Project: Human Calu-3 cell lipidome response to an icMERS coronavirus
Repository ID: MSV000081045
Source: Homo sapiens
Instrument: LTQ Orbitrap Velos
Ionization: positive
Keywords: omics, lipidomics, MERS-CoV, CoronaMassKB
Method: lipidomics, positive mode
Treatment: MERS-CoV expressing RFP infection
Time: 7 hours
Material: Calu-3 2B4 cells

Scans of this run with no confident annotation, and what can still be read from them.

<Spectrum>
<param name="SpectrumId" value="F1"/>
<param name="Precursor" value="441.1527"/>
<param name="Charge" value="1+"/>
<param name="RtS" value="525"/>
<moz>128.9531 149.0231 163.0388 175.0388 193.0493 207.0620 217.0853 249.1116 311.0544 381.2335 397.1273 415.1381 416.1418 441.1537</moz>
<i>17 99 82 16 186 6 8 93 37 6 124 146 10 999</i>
<assignment>"" "C8H5O3+" "C9H7O3+" "C10H7O3+" "C10H9O4+" "" "C13H13O3+" "C14H17O4+" "C17H11O6+" "" "C22H21O7+ (C2H4O lost)" "C22H23O8+ (C2H2 lost)" "" "precursor"</assignment>
</Spectrum>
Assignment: Ion formula probably C24H25O8+.
Candidates for C24H24O8 [M+H]+, with the chance of each: pharacine, O=C1OCCCCOC(=O)c2ccc(cc2)C(=O)OCCCCOC(=O)c2ccc1cc2, p=0.08 | O=C1OCCCCCCOC(=O)c2ccc(cc2)C(=O)OCCOC(=O)c2ccc1cc2 (in silico), p=0.04 | none of these, p=0.88

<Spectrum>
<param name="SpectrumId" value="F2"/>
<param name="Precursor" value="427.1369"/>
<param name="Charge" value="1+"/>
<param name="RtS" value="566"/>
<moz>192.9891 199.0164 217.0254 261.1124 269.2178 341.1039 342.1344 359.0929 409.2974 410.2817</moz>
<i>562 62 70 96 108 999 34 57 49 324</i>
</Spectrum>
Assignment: Ion formula probably C23H23O8+. A better scan would help confirm this.

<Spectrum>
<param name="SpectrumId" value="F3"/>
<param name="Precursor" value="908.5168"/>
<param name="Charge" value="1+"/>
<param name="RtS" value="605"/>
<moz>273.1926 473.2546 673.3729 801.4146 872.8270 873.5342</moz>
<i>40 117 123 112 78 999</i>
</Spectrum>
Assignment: Ion formula probably C44H78NO18+. A better scan would help confirm this. Much of the strong signal is not assigned to this ion.

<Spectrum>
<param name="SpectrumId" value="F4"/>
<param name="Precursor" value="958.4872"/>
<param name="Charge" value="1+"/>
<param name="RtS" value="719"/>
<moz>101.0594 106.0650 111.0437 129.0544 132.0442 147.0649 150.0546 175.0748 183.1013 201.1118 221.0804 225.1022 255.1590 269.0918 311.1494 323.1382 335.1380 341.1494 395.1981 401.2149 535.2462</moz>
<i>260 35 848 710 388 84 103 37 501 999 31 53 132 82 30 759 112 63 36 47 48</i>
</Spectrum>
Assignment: Fragments with one fitting formula: 147.0649 C6H11O4+, 129.0544 C6H9O3+, 111.0437 C6H7O2+, 101.0594 C5H9O2+.

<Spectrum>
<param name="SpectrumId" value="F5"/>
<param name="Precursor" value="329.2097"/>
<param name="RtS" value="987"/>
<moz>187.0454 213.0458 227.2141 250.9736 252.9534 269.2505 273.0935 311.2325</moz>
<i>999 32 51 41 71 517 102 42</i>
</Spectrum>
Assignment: Ion formula C21H29O3+; adduct and structure open. A better scan would help confirm this. Much of the strong signal is not assigned to this ion.

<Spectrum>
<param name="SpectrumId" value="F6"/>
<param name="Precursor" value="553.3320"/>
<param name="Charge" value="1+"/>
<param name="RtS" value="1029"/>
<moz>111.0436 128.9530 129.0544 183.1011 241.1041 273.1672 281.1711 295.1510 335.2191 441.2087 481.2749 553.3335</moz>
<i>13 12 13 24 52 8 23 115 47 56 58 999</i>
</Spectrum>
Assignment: Ranked ion formulas (unconfirmed): C28H50NaO9+ 0.63. If right, neutral C28H50O9, [M+Na]+. If C28H50NaO9+: fragments: 481.2749 C24H42NaO8+, 441.2087 C20H34NaO9+, 335.2191 C18H32NaO4+, 295.1510 C14H24NaO5+, 281.1711 C14H26NaO4+, 273.1672 C12H26NaO5+, 241.1041 C10H18NaO5+, 183.1011 C10H15O3+, 129.0544 C6H9O3+, 111.0436 C6H7O2+.

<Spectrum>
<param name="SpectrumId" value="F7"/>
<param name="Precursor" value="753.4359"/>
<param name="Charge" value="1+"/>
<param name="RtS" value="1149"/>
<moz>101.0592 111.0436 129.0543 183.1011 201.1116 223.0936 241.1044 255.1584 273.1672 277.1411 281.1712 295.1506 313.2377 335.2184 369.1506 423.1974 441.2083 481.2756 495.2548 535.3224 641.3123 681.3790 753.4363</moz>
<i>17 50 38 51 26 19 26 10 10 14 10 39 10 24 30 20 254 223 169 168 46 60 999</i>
<assignment>"C5H9O2+" "C6H7O2+" "C6H9O3+" "C10H15O3+" "C10H17O4+" "C10H16NaO4+" "C10H18NaO5+" "" "C12H26NaO5+" "C14H22NaO4+" "C14H26NaO4+" "C14H24NaO5+" "" "C18H32NaO4+" "C16H26NaO8+" "C20H32NaO8+" "C20H34NaO9+" "C24H42NaO8+" "C24H40NaO9+" "C28H48NaO8+" "C30H50NaO13+" "C34H58NaO12+ (C4H8O lost)" "precursor"</assignment>
</Spectrum>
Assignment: Ion C38H66NaO13+, likely [M+Na]+ of C38H66O13; structure open. Another ion of the same compound would help confirm this.

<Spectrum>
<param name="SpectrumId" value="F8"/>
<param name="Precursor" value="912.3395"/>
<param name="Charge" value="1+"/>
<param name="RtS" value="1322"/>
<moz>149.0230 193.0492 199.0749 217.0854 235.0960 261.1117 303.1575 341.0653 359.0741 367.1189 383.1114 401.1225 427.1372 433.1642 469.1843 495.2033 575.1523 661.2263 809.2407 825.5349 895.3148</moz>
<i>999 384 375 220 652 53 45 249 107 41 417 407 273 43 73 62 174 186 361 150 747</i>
<assignment>"C8H5O3+" "C10H9O4+" "C13H11O2+" "C13H13O3+" "C13H15O4+" "C15H17O4+" "C18H23O4+" "C18H13O7+" "C18H15O8+" "" "C21H19O7+" "C21H21O8+" "C23H23O8+" "C26H25O6+" "C26H29O8+" "" "C31H27O11+" "C36H37O12+" "C44H41O15+" "" "C49H51O16+ (NH3 lost)"</assignment>
</Spectrum>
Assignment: Ion C49H54NO16+, likely [M+NH4]+ of C49H50O16; structure open.

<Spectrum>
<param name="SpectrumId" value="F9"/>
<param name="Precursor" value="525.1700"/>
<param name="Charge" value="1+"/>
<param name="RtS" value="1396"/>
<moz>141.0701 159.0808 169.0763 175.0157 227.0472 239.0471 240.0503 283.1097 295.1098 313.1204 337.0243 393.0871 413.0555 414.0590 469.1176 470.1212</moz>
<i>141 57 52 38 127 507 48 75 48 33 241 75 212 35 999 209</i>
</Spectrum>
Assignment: Fragments with one fitting formula: 169.0763 C11H9N2+, 141.0701 C11H9+.

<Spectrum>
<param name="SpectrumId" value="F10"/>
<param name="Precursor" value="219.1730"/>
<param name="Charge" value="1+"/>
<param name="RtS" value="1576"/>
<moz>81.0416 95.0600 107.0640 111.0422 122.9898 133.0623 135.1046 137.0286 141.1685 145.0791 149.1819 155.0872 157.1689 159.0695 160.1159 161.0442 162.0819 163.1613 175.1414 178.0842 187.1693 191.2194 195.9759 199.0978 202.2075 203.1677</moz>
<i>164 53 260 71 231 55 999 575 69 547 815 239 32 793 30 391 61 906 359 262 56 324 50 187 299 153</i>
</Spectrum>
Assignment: Unknown.

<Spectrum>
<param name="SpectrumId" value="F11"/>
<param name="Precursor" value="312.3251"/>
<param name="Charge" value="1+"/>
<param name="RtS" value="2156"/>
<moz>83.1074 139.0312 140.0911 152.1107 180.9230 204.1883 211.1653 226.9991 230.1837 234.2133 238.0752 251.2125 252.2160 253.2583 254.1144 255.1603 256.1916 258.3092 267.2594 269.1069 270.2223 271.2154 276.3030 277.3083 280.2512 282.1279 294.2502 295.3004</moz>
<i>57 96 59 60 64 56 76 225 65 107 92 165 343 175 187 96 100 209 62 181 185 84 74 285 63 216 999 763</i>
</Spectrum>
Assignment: Ion formula probably C20H42NO+. A better scan would help confirm this. Much of the strong signal is not assigned to this ion.

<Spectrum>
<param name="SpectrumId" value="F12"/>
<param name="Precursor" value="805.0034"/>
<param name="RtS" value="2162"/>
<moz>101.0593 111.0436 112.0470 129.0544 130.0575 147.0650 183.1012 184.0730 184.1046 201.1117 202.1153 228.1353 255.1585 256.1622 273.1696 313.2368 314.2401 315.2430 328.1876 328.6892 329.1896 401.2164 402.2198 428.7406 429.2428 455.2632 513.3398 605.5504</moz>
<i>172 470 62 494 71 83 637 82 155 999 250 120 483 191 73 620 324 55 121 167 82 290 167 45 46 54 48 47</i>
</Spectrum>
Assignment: Fragments with one fitting formula: 147.0650 C6H11O4+, 129.0544 C6H9O3+, 111.0436 C6H7O2+, 101.0593 C5H9O2+.

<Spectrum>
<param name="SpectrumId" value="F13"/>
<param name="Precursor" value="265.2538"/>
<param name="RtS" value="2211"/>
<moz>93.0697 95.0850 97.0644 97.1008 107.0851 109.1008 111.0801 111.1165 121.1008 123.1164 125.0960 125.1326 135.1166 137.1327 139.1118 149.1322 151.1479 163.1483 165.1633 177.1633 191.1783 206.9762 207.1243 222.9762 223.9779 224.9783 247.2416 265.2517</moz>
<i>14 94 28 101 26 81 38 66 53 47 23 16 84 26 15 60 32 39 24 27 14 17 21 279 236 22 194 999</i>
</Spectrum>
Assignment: Fragments with one fitting formula: 165.1633 C12H21+, 163.1483 C12H19+, 151.1479 C11H19+, 149.1322 C11H17+, 139.1118 C9H15O+, 137.1327 C10H17+, 135.1166 C10H15+, 125.1326 C9H17+, 125.0960 C8H13O+, 123.1164 C9H15+, 121.1008 C9H13+, 111.1165 C8H15+, 111.0801 C7H11O+, 109.1008 C8H13+, 107.0851 C8H11+, 97.1008 C7H13+, 97.0644 C6H9O+, 95.0850 C7H11+, 93.0697 C7H9+.

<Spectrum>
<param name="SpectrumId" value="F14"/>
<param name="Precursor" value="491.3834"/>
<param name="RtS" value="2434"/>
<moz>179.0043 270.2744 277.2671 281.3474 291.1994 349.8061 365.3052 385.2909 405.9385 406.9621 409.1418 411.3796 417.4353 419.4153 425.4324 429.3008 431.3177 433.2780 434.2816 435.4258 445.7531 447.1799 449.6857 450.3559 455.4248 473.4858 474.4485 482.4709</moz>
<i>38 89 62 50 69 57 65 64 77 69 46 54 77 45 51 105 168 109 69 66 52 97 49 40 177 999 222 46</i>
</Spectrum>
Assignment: Ion formula probably C29H51N2O4+. A better scan would help confirm this.

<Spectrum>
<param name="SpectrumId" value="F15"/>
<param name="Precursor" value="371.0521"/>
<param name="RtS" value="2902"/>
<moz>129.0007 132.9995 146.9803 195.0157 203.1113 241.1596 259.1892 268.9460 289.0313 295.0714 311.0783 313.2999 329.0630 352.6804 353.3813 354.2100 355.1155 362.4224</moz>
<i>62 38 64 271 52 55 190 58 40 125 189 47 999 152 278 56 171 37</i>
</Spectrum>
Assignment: Likely metal adduct ion. A better scan would help confirm this.

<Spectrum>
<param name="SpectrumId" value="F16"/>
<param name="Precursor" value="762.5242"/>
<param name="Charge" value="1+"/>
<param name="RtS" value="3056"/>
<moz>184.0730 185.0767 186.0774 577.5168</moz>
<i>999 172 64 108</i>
<assignment>"C5H15NO4P+" "" "" "C37H69O4+"</assignment>
</Spectrum>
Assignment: Ion C40H77NO10P+, likely [M+H]+ of C40H76NO10P; structure open. Likely class: Glycerophospholipids.

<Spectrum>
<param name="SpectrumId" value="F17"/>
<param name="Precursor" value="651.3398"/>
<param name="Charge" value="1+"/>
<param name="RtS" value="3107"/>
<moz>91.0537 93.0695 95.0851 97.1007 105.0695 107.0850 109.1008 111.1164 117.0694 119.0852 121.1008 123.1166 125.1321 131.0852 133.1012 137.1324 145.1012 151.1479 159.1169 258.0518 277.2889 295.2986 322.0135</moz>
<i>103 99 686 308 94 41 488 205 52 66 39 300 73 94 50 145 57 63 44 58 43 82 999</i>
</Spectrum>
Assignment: Ranked ion formulas (unconfirmed): C40H47N2O6+ 0.17. Fragments with one fitting formula: 151.1479 C11H19+, 145.1012 C11H13+, 137.1324 C10H17+, 133.1012 C10H13+, 131.0852 C10H11+, 125.1321 C9H17+, 123.1166 C9H15+, 119.0852 C9H11+, 117.0694 C9H9+, 111.1164 C8H15+, 109.1008 C8H13+, 105.0695 C8H9+, 97.1007 C7H13+, 95.0851 C7H11+, 93.0695 C7H9+, 91.0537 C7H7+.

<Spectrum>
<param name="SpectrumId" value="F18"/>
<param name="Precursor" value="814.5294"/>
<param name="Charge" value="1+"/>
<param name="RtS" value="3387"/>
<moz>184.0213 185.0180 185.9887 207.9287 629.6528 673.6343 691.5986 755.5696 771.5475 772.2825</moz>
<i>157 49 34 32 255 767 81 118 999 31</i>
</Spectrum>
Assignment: Ion formula probably C45H78NNaO8P+. A better scan would help confirm this. Much of the strong signal is not assigned to this ion.

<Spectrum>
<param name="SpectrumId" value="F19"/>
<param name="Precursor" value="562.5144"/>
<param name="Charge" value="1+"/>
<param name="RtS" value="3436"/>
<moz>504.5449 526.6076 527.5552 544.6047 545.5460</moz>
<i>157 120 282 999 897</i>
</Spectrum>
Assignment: Likely inorganic or metal-containing ion.

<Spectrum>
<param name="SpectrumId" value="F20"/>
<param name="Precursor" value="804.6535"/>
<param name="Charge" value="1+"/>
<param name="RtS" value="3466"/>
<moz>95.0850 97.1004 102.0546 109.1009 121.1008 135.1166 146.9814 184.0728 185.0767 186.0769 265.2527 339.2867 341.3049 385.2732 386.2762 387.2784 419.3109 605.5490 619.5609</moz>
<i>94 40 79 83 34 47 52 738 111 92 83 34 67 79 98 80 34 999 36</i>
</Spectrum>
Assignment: Fragments with one fitting formula: 109.1009 C8H13+, 102.0546 C4H8NO2+, 95.0850 C7H11+.

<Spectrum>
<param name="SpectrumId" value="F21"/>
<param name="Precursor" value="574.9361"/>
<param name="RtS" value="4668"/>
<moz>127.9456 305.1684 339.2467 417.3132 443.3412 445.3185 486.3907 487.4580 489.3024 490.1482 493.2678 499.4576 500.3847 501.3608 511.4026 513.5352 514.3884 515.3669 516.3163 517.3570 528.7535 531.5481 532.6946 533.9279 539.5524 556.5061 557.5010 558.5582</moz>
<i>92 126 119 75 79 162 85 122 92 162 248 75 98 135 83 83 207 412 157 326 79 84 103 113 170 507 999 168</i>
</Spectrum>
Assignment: Likely inorganic or metal-containing ion. A better scan would help confirm this.
